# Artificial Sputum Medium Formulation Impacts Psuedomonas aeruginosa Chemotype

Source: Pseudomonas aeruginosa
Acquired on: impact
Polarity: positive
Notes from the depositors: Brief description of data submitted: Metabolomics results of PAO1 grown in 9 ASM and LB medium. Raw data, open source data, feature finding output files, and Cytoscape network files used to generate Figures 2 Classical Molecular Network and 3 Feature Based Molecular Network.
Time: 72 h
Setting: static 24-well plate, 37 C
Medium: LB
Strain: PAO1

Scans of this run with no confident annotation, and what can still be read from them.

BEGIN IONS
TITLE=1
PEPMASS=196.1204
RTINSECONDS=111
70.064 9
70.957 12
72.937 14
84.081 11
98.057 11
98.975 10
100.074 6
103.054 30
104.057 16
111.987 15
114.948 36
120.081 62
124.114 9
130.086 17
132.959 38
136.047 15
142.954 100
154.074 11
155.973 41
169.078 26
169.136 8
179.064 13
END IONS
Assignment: Mass differences fit C3H6 to 154.074. Low-mass fragments fit 130.086 C6H12NO2+.

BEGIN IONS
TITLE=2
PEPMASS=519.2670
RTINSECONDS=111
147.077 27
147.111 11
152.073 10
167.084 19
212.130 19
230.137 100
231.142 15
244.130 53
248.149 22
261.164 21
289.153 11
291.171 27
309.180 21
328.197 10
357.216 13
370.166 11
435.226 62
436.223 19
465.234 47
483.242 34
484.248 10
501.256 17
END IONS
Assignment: Ion formula probably C22H39N4O10+. A better scan would help confirm this. Estimated probability 0.74.
Peaks:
- 501.256: C22H37N4O9+ (H2O lost)
- 483.242: C22H35N4O8+ (2 H2O lost)
- 465.234: C22H33N4O7+ (3 H2O lost)
- 370.166: C21H24NO5+
- 357.216: C21H29N2O3+
- 328.197: C13H30NO8+
- 309.180: C16H25N2O4+
- 291.171: C16H23N2O3+
- 261.164: C20H21+
- 248.149: C11H22NO5+
- 212.130: C14H16N2+•
- 147.077: C5H11N2O3+

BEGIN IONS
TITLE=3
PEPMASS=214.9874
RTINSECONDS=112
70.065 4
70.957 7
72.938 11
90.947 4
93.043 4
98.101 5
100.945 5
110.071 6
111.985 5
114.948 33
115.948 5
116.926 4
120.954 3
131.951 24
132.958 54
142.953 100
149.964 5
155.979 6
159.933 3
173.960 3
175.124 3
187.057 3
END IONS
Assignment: Likely inorganic or metal-containing ion. Estimated probability 0.80.

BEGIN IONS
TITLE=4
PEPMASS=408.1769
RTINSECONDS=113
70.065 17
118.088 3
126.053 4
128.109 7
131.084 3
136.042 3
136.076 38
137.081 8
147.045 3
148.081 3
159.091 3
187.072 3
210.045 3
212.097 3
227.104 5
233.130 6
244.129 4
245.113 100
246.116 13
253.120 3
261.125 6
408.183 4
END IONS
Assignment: Tentatively Tyr-Pro-Glu, NC(Cc1ccc(O)cc1)C(=O)N1CCCC1C(=O)NC(CCC(=O)O)C(=O)O or a related isomer (C19H25N3O7, [M+H]+). Estimated probability 0.64.
Candidates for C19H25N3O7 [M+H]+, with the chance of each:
- Tyr-Pro-Glu, NC(Cc1ccc(O)cc1)C(=O)N1CCCC1C(=O)NC(CCC(=O)O)C(=O)O, p=64%
- something else, p=36%
Peaks:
- 245.113: C10H17N2O5+
- 136.076: C8H10NO+
- 70.065: C4H8N+

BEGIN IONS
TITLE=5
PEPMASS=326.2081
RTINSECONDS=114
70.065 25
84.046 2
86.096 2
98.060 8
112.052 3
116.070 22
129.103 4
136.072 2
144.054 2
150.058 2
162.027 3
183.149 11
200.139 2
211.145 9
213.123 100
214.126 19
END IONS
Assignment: Tentatively Ile-Pro-Pro, CCC(C)C(N)C(=O)N1CCCC1C(=O)N1CCCC1C(=O)O or a related isomer (C16H27N3O4, [M+H]+). Estimated probability 0.52.
Candidates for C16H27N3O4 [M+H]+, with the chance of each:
- Ile-Pro-Pro, CCC(C)C(N)C(=O)N1CCCC1C(=O)N1CCCC1C(=O)O, p=34%
- Leu-Pro-Pro, CC(C)CC(N)C(=O)N1CCCC1C(=O)N1CCCC1C(=O)O, p=30%
- something else, p=36%
Peaks:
- 213.123: C10H17N2O3+
- 211.145: C11H19N2O2+
- 183.149: C10H19N2O+
- 116.070: C5H10NO2+
- 98.060: C5H8NO+
- 70.065: C4H8N+

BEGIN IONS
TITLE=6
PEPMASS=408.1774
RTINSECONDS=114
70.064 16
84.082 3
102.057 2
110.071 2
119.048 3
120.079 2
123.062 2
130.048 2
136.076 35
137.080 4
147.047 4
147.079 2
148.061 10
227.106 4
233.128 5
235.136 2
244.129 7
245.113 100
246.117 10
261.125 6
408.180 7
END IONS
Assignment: Tentatively Tyr-Pro-Glu, NC(Cc1ccc(O)cc1)C(=O)N1CCCC1C(=O)NC(CCC(=O)O)C(=O)O or a related isomer (C19H25N3O7, [M+H]+). Estimated probability 0.66.
Candidates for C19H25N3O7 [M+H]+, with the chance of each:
- Tyr-Pro-Glu, NC(Cc1ccc(O)cc1)C(=O)N1CCCC1C(=O)NC(CCC(=O)O)C(=O)O, p=66%
- something else, p=34%
Peaks:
- 408.180: precursor
- 245.113: C10H17N2O5+
- 244.129: C10H18N3O4+
- 233.128: C13H17N2O2+
- 227.106: C15H15O2+
- 148.061: C5H10NO4+
- 136.076: C8H10NO+
- 70.064: C4H8N+

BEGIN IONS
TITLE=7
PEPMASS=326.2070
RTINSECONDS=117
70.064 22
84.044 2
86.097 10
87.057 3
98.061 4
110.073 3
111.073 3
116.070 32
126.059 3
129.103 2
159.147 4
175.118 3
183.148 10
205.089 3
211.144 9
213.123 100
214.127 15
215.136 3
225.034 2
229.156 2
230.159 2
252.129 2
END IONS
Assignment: Tentatively Ile-Pro-Pro, CCC(C)C(N)C(=O)N1CCCC1C(=O)N1CCCC1C(=O)O or a related isomer (C16H27N3O4, [M+H]+). Estimated probability 0.52.
Candidates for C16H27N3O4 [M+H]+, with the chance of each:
- Ile-Pro-Pro, CCC(C)C(N)C(=O)N1CCCC1C(=O)N1CCCC1C(=O)O, p=34%
- Leu-Pro-Pro, CC(C)CC(N)C(=O)N1CCCC1C(=O)N1CCCC1C(=O)O, p=30%
- something else, p=36%
Peaks:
- 213.123: C10H17N2O3+
- 211.144: C11H19N2O2+
- 183.148: C10H19N2O+
- 116.070: C5H10NO2+
- 86.097: C5H12N+
- 70.064: C4H8N+

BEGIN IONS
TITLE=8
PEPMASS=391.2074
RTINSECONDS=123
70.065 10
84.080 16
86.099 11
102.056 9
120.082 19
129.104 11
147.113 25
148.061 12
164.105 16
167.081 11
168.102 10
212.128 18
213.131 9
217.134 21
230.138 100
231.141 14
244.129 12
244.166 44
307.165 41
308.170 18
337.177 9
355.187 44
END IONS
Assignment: Ion C17H31N2O8+, likely [M+H]+ of C17H30N2O8; structure open. A better scan would help confirm this. Estimated probability 0.87.
Peaks:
- 307.165: C16H23N2O4+ (CH8O4 lost)
- 230.138: C11H20NO4+
- 212.128: C11H18NO3+
- 168.102: C9H14NO2+
- 167.081: C8H11N2O2+
- 147.113: C6H15N2O2+
- 84.080: C5H10N+
- 70.065: C4H8N+
